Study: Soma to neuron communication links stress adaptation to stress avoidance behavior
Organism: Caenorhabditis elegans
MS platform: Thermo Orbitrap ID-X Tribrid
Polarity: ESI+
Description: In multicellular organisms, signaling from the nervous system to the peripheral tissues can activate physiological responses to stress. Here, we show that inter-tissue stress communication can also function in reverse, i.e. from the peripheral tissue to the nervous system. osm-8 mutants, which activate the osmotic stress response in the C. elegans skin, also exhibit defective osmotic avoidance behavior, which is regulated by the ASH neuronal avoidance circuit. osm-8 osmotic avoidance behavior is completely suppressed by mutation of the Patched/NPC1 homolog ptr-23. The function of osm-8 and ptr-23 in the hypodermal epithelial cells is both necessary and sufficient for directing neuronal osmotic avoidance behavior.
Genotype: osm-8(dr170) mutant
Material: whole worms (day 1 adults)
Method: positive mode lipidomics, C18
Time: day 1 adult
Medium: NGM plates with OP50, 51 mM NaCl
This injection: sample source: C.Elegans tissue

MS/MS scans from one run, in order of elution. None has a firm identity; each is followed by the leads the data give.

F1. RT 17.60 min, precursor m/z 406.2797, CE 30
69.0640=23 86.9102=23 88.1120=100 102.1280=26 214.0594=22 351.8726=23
Ion formula probably C20H40NO7+. A better scan would help confirm this. Confidence 0.71. The spectrum may be mixed.
Peak formulas, by exact mass: 88.1120: C5H14N+; 102.1280: C6H16N+

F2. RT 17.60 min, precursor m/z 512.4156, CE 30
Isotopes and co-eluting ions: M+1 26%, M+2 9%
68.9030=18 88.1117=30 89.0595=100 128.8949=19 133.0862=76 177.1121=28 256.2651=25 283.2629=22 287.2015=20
Ion formula probably C26H58NO8+. Confidence 0.55.
Peak formulas, by exact mass: 89.0595: C4H9O2+; 133.0862: C6H13O3+; 177.1121: C8H17O4+

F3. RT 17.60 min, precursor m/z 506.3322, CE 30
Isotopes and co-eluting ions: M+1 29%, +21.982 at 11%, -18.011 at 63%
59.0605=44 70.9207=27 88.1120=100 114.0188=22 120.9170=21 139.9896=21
Small ions: 114.0188 C4H4NO3+, 88.1120 C5H14N+, 59.0605 C2H7N2+.

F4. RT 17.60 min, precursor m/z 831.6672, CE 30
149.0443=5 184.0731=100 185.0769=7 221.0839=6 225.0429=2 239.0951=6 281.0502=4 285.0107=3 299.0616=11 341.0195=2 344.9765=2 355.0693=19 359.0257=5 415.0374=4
The ion is C47H93NO8P+. Class: Glycerophospholipids. The selected precursor is its M+1 isotope peak. Confidence 0.98. The spectrum may be mixed.

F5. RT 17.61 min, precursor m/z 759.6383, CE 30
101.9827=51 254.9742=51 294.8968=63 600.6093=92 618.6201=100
The ion is C43H88N2O6P+. A better scan would help confirm this.

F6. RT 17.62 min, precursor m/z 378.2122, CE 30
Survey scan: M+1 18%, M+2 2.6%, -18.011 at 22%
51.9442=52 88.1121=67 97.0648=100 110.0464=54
Ion formula probably C17H32NO8+. A better scan would help confirm this. Confidence 0.83.
Peak formulas, by exact mass: 88.1121: C5H14N+; 97.0648: C6H9O+

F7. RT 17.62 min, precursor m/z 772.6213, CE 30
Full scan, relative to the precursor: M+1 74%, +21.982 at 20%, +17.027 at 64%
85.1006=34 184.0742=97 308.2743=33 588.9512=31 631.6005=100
Ion formula probably C44H87NO7P+.

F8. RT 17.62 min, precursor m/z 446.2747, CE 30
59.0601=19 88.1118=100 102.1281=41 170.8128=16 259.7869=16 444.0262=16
Small ions: 88.1118 C5H14N+, 59.0601 C2H7N2+. The spectrum may be mixed.
